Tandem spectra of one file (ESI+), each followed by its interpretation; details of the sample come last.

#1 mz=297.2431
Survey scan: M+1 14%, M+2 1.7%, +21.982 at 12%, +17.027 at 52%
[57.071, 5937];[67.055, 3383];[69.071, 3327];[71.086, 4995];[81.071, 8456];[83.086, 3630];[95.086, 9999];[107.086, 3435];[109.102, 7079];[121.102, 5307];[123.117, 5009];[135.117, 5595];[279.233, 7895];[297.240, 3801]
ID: Tentatively the lipid FA 18:2;O (C18H32O3, [M+H]+). Confidence 0.53. Retention time: 2.4 min. CE 27.5.
Assigned peaks: 297.240 C18H33O3+ (precursor) | 279.233 C18H31O2+ (loss of H2O) | 135.117 C10H15+ | 123.117 C9H15+ | 121.102 C9H13+ | 109.102 C8H13+ | 107.086 C8H11+ | 95.086 C7H11+ | 83.086 C6H11+ | 81.071 C6H9+ | 71.086 C5H11+ | 69.071 C5H9+ | 67.055 C5H7+ | 57.071 C4H9+

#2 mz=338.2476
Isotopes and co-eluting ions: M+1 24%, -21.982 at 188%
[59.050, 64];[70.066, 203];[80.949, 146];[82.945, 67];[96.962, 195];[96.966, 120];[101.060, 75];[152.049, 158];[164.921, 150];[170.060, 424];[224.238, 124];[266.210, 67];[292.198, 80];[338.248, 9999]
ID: Fragments with one fitting formula: 101.060 C5H9O2+. No formula scored well. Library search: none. Retention time: 1.3 min. CE 27.5.

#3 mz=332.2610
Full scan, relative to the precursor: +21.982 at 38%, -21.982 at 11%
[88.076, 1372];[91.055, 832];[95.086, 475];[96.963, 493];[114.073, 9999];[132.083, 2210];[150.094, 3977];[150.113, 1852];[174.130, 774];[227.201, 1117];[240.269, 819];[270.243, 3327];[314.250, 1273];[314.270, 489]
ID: Precursor loses H2O to 314.250. Fragments with one fitting formula: 91.055 C7H7+, 88.076 C4H10NO+. No formula scored well. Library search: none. Retention time: 1.7 min. CE 27.5.

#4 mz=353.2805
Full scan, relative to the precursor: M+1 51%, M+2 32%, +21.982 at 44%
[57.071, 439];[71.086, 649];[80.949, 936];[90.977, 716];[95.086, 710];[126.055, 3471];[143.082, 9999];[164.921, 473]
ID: Fragments with one fitting formula: 143.082 C6H11N2O2+, 126.055 C6H8NO2+, 95.086 C7H11+. No formula scored well. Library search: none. Retention time: 2.7 min. CE 27.5.

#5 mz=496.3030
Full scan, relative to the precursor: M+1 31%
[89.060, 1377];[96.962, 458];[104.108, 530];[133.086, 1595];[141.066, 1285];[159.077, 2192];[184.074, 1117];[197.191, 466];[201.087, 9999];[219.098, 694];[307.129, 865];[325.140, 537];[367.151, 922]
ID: Candidate ion formulas, none certain: C25H42N3O7+ 0.55. Top candidate: [M+H]+ of C25H41N3O7. Assuming C25H42N3O7+: main product ions: 367.151 C17H23N2O7+, 325.140 C15H21N2O6+, 307.129 C15H19N2O5+, 219.098 C8H15N2O5+, 201.087 C8H13N2O4+, 197.191 C13H25O+, 159.077 C6H11N2O3+, 141.066 C6H9N2O2+, 104.108 C5H14NO+. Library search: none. Retention time: 1.3 min. CE 27.5.

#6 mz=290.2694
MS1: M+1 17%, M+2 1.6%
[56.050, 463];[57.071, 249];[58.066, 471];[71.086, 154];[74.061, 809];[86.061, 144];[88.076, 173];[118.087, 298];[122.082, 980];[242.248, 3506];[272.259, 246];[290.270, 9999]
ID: Ion C16H36NO3+, likely [M+H]+ of C16H35NO3; structure open. Confidence 0.90. Retention time: 1.2 min. CE 27.5.
Candidates for C16H35NO3 [M+H]+, with the chance of each: N,N-bis(2-hydroxyethyl)dodecan-1-amine oxide, CCCCCCCCCCCC[N+]([O-])(CCO)CCO 0.49 | other 0.51
Assigned peaks: 290.270 C16H36NO3+ (precursor) | 272.259 C16H34NO2+ (loss of H2O) | 242.248 C15H32NO+ (loss of CH4O2) | 122.082 C4H12NO3+ | 118.087 C5H12NO2+ | 88.076 C4H10NO+ | 86.061 C4H8NO+ | 74.061 C3H8NO+ | 71.086 C5H11+ | 58.066 C3H8N+ | 57.071 C4H9+ | 56.050 C3H6N+

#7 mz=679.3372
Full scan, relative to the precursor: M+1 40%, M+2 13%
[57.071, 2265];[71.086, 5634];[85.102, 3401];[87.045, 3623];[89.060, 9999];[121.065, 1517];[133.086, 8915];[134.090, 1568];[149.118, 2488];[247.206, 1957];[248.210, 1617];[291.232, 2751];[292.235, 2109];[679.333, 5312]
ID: Fragments with one fitting formula: 149.118 C7H17O3+, 133.086 C6H13O3+, 121.065 C8H9O+, 89.060 C4H9O2+, 87.045 C4H7O2+, 85.102 C6H13+. Often a marker: 133.086 (polyethylene glycol unit), 89.060 (polyethylene glycol unit); isomers are possible. No formula scored well. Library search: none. Retention time: 2.2 min. CE 27.5.

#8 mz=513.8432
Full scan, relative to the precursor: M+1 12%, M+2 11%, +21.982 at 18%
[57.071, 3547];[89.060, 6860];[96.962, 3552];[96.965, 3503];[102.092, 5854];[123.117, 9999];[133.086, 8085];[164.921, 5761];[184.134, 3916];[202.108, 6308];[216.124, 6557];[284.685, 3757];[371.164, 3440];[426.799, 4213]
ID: Fragments with one fitting formula: 133.086 C6H13O3+, 123.117 C9H15+, 102.092 C5H12NO+, 89.060 C4H9O2+. Often a marker: 133.086 (polyethylene glycol unit), 89.060 (polyethylene glycol unit); isomers are possible. No formula scored well. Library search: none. Retention time: 1.7 min. CE 27.5.

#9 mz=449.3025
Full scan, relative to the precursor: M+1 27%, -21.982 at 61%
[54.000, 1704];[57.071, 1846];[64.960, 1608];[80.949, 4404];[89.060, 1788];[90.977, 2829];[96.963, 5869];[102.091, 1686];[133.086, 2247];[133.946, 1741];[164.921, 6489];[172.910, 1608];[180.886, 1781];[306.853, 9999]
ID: Best ion formula, uncertain: C28H42NaO3+. This ion alone may not settle the call. Much of the strong signal is not assigned to this ion. Retention time: 1.4 min. CE 27.5.

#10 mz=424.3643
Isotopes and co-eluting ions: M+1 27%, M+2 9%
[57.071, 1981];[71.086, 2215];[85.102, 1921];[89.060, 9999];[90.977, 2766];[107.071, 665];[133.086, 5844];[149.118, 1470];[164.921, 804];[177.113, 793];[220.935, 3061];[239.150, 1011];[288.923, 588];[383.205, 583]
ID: Likely Laureth-5, CCCCCCCCCCCCOCCOCCOCCOCCOCCO or a close isomer (C22H46O6, [M+NH4]+). Confidence 0.90. Retention time: 1.9 min. CE 27.5.
Candidates for C22H46O6 [M+NH4]+, with the chance of each: Laureth-5, CCCCCCCCCCCCOCCOCCOCCOCCOCCO 0.30 | CCCCCCCCCCC(C)OCCOCCOCCOCCOCCO 0.11 | other 0.59
Assigned peaks: 239.150 C10H23O6+ | 149.118 C7H17O3+ | 107.071 C4H11O3+ | 85.102 C6H13+ | 71.086 C5H11+ | 57.071 C4H9+

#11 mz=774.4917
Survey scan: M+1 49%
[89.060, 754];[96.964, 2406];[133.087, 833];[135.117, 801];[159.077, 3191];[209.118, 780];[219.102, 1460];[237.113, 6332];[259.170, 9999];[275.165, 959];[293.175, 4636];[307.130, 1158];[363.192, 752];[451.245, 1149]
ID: Fragments with one fitting formula: 159.077 C6H11N2O3+, 135.117 C10H15+, 133.087 C6H13O3+, 89.060 C4H9O2+. No formula scored well. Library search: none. Retention time: 2.8 min. CE 27.5.

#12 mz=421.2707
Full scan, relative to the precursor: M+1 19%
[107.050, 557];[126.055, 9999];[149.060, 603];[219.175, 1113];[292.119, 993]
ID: Ion C23H37N2O5+, likely [M+NH4]+ of C23H33NO5; structure open. Confidence 0.87. Retention time: 1.3 min. CE 27.5.
Candidates for C23H33NO5 [M+NH4]+, with the chance of each: CC(C)(C)c1cc(CCC(=O)OCCN2C(=O)CCC2=O)cc(C(C)(C)C)c1O (in silico) 0.20 | other 0.80
Assigned peaks: 292.119 C15H18NO5+ | 219.175 C15H23O+ | 149.060 C9H9O2+ | 126.055 C6H8NO2+ | 107.050 C7H7O+

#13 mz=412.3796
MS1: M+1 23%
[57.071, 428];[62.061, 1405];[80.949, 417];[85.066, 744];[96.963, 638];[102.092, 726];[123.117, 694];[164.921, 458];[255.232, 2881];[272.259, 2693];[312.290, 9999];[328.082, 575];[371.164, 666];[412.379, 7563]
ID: Ion C25H50NO3+, likely [M+H]+ of C25H49NO3; structure open. Confidence 0.87. Retention time: 2.6 min. CE 27.5.
Candidates for C25H49NO3 [M+H]+, with the chance of each: CCCCCCCCCCCCCC(=O)OCCN1C(C)(C)CC(O)CC1(C)C (in silico) 0.18 | other 0.82
Assigned peaks: 412.379 C25H50NO3+ (precursor) | 312.290 C19H38NO2+ | 272.259 C16H34NO2+ | 255.232 C16H31O2+ | 123.117 C9H15+ | 102.092 C5H12NO+ | 85.066 C5H9O+ | 62.061 C2H8NO+ | 57.071 C4H9+

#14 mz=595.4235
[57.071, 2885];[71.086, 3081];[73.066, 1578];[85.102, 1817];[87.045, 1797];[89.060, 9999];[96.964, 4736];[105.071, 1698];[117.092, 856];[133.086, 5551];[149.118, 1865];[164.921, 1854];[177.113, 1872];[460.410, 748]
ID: Fragments with one fitting formula: 149.118 C7H17O3+, 133.086 C6H13O3+, 117.092 C6H13O2+, 105.071 C8H9+, 89.060 C4H9O2+, 87.045 C4H7O2+, 85.102 C6H13+. Often a marker: 133.086 (polyethylene glycol unit), 89.060 (polyethylene glycol unit); isomers are possible. No formula scored well. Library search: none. Retention time: 2.3 min. CE 27.5.

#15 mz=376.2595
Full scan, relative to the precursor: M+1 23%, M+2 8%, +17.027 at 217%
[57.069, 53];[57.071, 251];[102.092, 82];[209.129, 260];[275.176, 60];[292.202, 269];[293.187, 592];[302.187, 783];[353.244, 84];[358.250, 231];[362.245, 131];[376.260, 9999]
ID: [M+H]+ of C21H33N3O3, probably CC(C)(C)C(=O)Nc1cc(NC(=O)C(C)(C)C)cc(NC(=O)C(C)(C)C)c1. Confidence 0.75. Retention time: 1.1 min. CE 27.5.
Candidates for C21H33N3O3 [M+H]+, with the chance of each: CC(C)(C)C(=O)Nc1cc(NC(=O)C(C)(C)C)cc(NC(=O)C(C)(C)C)c1 0.75 | other 0.25
Assigned peaks: 376.260 C21H34N3O3+ (precursor) | 362.245 C20H32N3O3+ (loss of CH2) | 358.250 C21H32N3O2+ (loss of H2O) | 302.187 C17H24N3O2+ (loss of C4H10O) | 293.187 C16H25N2O3+ (loss of C5H9N) | 292.202 C16H26N3O2+ (loss of C5H8O) | 275.176 C16H23N2O2+ | 209.129 C11H17N2O2+ | 102.092 C5H12NO+ | 57.071 C4H9+

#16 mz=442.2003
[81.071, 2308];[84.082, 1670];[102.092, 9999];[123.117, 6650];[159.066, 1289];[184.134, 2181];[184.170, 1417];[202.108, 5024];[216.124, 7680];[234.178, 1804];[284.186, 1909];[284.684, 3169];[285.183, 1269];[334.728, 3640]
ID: Ion C23H33KNO5+, likely [M+K]+ of C23H33NO5; structure open. This ion alone may not settle the call. Confidence 0.81. The spectrum may be mixed. Retention time: 1.4 min. CE 27.5.
Assigned peaks: 284.186 C15H26NO4+ | 216.124 C10H18NO4+ | 202.108 C9H16NO4+ | 184.170 C11H22NO+ | 184.134 C10H18NO2+ | 159.066 C7H11O4+ | 123.117 C9H15+ | 102.092 C5H12NO+ | 84.082 C5H10N+ | 81.071 C6H9+

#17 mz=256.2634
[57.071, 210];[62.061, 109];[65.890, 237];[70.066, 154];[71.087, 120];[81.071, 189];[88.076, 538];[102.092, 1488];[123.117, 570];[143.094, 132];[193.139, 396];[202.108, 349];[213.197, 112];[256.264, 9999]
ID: Ion C16H34NO+, likely [M+H]+ of C16H33NO; structure open. Confidence 0.81. Retention time: 1.2 min. CE 27.5.
Assigned peaks: 256.264 C16H34NO+ (precursor) | 123.117 C9H15+ | 102.092 C5H12NO+ | 88.076 C4H10NO+ | 81.071 C6H9+ | 71.087 C5H11+ | 70.066 C4H8N+ | 62.061 C2H8NO+ | 57.071 C4H9+

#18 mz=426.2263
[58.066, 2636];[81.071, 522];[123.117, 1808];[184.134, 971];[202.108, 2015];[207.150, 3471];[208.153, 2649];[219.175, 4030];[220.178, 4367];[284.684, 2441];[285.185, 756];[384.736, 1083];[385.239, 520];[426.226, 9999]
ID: Ion formula C23H33NNaO5+; adduct and structure open. This ion alone may not settle the call. The spectrum may be mixed. Retention time: 1.4 min. CE 27.5.

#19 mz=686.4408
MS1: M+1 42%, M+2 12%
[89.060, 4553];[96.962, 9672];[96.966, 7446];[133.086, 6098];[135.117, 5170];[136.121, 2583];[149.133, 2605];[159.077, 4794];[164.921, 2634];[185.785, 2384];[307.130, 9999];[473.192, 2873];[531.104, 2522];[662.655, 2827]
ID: Fragments with one fitting formula: 159.077 C6H11N2O3+, 149.133 C11H17+, 135.117 C10H15+, 133.086 C6H13O3+, 89.060 C4H9O2+. Often a marker: 133.086 (polyethylene glycol unit), 89.060 (polyethylene glycol unit); isomers are possible. No formula scored well. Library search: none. Retention time: 2.2 min. CE 27.5.

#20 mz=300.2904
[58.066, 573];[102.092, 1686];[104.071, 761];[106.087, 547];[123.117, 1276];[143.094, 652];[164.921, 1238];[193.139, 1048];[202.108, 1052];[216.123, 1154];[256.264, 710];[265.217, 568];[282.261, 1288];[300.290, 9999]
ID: Ion formula C18H38NO2+; adduct and structure open. The spectrum may be mixed. Retention time: 1.4 min. CE 27.5.

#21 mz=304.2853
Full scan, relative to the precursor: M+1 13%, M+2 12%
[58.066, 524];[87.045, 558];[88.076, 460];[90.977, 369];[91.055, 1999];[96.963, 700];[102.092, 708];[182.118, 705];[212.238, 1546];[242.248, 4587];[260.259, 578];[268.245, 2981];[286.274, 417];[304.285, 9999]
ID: Best ion formula, uncertain: C17H38NO3+. Confidence 0.59. Retention time: 1.1 min. CE 27.5.
Assigned peaks: 304.285 C17H38NO3+ (precursor) | 260.259 C15H34NO2+ (loss of C2H4O) | 242.248 C15H32NO+ (loss of C2H6O2) | 212.238 C14H30N+ (loss of C3H8O3) | 102.092 C5H12NO+ | 91.055 C7H7+ | 88.076 C4H10NO+ | 87.045 C4H7O2+ | 58.066 C3H8N+

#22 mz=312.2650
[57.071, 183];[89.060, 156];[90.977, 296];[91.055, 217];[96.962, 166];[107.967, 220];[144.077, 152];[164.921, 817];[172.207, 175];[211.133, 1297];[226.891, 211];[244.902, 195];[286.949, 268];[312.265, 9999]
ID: Fragments with one fitting formula: 172.207 C11H26N+, 144.077 C5H10N3O2+, 91.055 C7H7+, 89.060 C4H9O2+. Often a marker: 91.055 (benzyl or tropylium); isomers are possible. No formula scored well. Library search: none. The spectrum may be mixed. Retention time: 1.6 min. CE 27.5.

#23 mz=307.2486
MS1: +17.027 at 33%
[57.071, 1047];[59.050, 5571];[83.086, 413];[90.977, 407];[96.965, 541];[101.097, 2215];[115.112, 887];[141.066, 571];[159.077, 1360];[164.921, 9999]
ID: Ion C16H35O5+, likely [M+H]+ of C16H34O5; structure open. Much of the strong signal is not assigned to this ion. Retention time: 1.3 min. CE 27.5.

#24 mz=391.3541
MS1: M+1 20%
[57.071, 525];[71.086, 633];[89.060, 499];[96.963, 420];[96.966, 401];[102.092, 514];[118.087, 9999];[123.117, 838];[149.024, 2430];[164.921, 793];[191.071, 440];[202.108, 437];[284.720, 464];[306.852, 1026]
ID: Fragments with one fitting formula: 123.117 C9H15+, 118.087 C5H12NO2+, 102.092 C5H12NO+. Candidate ion formulas, none certain: C21H47N2O4+ 0.37. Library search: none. Retention time: 1.2 min. CE 27.5.

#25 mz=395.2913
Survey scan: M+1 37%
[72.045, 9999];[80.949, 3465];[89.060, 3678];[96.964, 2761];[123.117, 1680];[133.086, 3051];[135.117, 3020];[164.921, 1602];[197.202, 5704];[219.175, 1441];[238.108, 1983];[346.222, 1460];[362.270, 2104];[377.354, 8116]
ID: Fragments with one fitting formula: 135.117 C10H15+, 133.086 C6H13O3+, 123.117 C9H15+, 89.060 C4H9O2+. Often a marker: 133.086 (polyethylene glycol unit), 89.060 (polyethylene glycol unit); isomers are possible. No formula scored well. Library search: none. Retention time: 1.3 min. CE 27.5.

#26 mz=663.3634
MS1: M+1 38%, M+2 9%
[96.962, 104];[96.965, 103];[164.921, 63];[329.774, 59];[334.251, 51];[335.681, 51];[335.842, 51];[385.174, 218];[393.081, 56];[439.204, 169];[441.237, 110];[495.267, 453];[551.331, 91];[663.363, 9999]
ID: Best ion formula, uncertain: C36H52N2NaO8+. This ion alone may not settle the call. Retention time: 2.2 min. CE 27.5.

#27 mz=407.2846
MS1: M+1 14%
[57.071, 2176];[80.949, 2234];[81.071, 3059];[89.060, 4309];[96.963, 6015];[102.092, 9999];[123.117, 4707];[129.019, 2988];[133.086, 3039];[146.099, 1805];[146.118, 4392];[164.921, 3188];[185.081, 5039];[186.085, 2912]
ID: Ion formula C20H40NO7+; adduct and structure open. The selected precursor is its M+1 isotope peak. Confidence 0.97. Retention time: 2.4 min. CE 27.5.

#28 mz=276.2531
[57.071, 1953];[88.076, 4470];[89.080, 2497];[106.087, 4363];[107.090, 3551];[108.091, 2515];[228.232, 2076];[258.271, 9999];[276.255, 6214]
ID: Fragments with one fitting formula: 106.087 C4H12NO2+, 88.076 C4H10NO+. No formula scored well. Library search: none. The spectrum may be mixed. Retention time: 1.1 min. CE 27.5.

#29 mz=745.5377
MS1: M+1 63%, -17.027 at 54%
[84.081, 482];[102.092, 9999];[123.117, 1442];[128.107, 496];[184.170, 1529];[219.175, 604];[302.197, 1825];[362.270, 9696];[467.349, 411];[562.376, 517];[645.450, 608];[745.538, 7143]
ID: Ion C43H73N2O8+, likely [M+H]+ of C43H72N2O8; structure open. Confidence 0.74. Retention time: 1.2 min. CE 27.5.
Candidates for C43H72N2O8 [M+H]+, with the chance of each: CC(C)(C)c1cc(CCC(=O)OCCN2C(C)(C)CC(OC(=O)CCC(=O)OC3CC(C)(C)N(CCO)C(C)(C)C3)CC2(C)C)cc(C(C)(C)C)c1O (in silico) 0.16 | other 0.84
Assigned peaks: 745.538 C43H73N2O8+ (precursor) | 645.450 C37H61N2O7+ | 562.376 C32H52NO7+ | 467.349 C26H47N2O5+ | 362.270 C22H36NO3+ | 302.197 C15H28NO5+ | 219.175 C15H23O+ | 184.170 C11H22NO+ | 128.107 C7H14NO+ | 123.117 C9H15+ | 102.092 C5H12NO+ | 84.081 C5H10N+

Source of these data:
Organism or sample type: Homo sapiens
Acquired on: Thermo Q Exactive Orbitrap
Study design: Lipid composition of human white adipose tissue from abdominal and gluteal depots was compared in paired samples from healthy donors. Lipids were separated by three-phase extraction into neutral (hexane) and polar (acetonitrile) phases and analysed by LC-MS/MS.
Clinical group: healthy
Extract: acetonitrile phase (polar lipids)
Material: adipose tissue
Sample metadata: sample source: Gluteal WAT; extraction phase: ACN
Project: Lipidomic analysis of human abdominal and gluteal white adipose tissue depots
